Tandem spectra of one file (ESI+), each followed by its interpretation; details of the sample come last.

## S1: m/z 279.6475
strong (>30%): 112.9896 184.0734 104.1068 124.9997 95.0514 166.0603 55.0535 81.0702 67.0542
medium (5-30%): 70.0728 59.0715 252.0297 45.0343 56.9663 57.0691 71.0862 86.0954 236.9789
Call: Low-mass fragments fit 71.0862 C5H11+, 67.0542 C5H7+, 57.0691 C4H9+, 55.0535 C4H7+, 45.0343 C2H5O+.

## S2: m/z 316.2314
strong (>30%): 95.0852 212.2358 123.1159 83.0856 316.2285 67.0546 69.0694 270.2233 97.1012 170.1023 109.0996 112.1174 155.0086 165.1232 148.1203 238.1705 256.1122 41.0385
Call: Formula candidates: C17H34NO2S+ (57% of fragment height). Low-mass fragments fit 170.1023 C6H12N5O+, 97.1012 C7H13+, 95.0852 C7H11+, 83.0856 C6H11+, 69.0694 C5H9+, 67.0546 C5H7+, 41.0385 C3H5+.

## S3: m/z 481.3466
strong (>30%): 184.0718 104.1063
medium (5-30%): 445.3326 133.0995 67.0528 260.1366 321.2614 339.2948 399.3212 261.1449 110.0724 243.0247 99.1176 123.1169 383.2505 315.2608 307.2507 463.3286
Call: Low-mass fragments fit 123.1169 C9H15+, 104.1063 C5H14NO+, 99.1176 C7H15+. Commonly read as 104.1063 (choline), though other structures fit.

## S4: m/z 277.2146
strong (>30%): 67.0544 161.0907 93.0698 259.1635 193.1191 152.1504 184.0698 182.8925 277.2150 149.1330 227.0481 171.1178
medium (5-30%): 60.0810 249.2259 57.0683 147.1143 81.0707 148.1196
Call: Low-mass fragments fit 149.1330 C11H17+, 93.0698 C7H9+, 81.0707 C6H9+, 67.0544 C5H7+, 60.0810 C3H10N+.

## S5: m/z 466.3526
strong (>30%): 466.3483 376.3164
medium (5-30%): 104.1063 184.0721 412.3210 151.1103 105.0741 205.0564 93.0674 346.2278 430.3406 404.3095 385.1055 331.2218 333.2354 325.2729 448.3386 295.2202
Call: Precursor loses 3 H2O to 412.3210. Low-mass fragments fit 104.1063 C5H14NO+. Commonly read as 104.1063 (choline), though other structures fit.

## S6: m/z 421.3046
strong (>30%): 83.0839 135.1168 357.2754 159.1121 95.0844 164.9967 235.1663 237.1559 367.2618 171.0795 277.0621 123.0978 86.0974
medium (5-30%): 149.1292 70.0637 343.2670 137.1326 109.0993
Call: Low-mass fragments fit 137.1326 C10H17+, 135.1168 C10H15+, 86.0974 C5H12N+. Commonly read as 86.0974 (leucine or isoleucine immonium), though other structures fit.

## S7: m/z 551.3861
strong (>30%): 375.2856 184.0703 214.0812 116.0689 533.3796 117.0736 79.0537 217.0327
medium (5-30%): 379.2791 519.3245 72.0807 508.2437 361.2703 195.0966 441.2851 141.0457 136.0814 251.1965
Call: Low-mass fragments fit 79.0537 C6H7+, 72.0807 C4H10N+.

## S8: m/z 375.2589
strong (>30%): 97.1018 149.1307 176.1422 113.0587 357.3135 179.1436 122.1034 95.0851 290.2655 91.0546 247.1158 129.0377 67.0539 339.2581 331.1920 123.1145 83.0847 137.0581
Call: Low-mass fragments fit 97.1018 C7H13+, 95.0851 C7H11+, 91.0546 C7H7+, 83.0847 C6H11+, 67.0539 C5H7+. Commonly read as 91.0546 (benzyl or tropylium), though other structures fit.

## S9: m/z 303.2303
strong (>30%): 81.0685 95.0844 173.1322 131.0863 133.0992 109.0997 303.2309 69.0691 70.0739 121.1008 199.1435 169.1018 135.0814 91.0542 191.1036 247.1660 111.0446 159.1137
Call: Ion formula probably C20H31O2+. Much of the strong signal is not assigned to this ion.

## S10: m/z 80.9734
strong (>30%): 62.9639 [CClO+]
medium (5-30%): 80.9743 [CH2ClO2+ precursor] 46.9685
Call: [M+H]+ of CHClO2; best candidate, uncertain: Chloroformic acid, O=C(O)Cl.
Chance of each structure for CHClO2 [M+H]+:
- Chloroformic acid, O=C(O)Cl: 52%
- not listed: 48%

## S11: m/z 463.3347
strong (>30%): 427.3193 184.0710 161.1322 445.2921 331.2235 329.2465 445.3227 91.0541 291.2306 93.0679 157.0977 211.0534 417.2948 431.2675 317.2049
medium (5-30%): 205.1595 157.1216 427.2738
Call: Precursor loses H2O to 445.3227. Low-mass fragments fit 161.1322 C12H17+, 91.0541 C7H7+. Commonly read as 91.0541 (benzyl or tropylium), though other structures fit.

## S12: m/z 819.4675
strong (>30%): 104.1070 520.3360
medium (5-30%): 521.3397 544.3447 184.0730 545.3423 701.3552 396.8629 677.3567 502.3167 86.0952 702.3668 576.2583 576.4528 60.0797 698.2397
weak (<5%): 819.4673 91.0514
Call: Low-mass fragments fit 104.1070 C5H14NO+, 86.0952 C5H12N+, 60.0797 C3H10N+. Commonly read as 104.1070 (choline), though other structures fit.

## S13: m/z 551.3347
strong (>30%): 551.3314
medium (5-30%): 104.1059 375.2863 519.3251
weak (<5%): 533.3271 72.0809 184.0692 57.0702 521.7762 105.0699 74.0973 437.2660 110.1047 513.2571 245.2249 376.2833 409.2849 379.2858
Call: Low-mass fragments fit 105.0699 C8H9+, 104.1059 C5H14NO+, 74.0973 C4H12N+, 72.0809 C4H10N+, 57.0702 C4H9+. Commonly read as 104.1059 (choline), though other structures fit.

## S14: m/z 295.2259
strong (>30%): 55.0548 [C4H7+] 83.0867 107.0851 [C8H11+] 121.0992 95.0847 [C7H11+] 43.0182 [C2H3O+]
medium (5-30%): 109.1002 [C8H13+] 123.0798 [C8H11O+] 249.7930 129.0548 [C6H9O3+] 93.0707 [C7H9+] 165.1244 217.1903 79.0554 [C6H7+] 133.1000 [C10H13+] 69.0713 179.1772 277.2168 [C18H29O2+]
Call: Ion C18H31O3+, likely [M+H]+ of C18H30O3; structure open.

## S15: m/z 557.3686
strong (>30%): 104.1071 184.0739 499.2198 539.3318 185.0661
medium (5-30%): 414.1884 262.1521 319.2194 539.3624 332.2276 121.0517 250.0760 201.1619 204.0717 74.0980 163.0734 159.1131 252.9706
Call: Low-mass fragments fit 104.1071 C5H14NO+. Commonly read as 104.1071 (choline), though other structures fit.

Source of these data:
Species: Homo sapiens
MS platform: 6545 Q-TOF LC/MS
Dataset: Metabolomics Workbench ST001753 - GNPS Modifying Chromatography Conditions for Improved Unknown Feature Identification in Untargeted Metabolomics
Keywords: GNPS
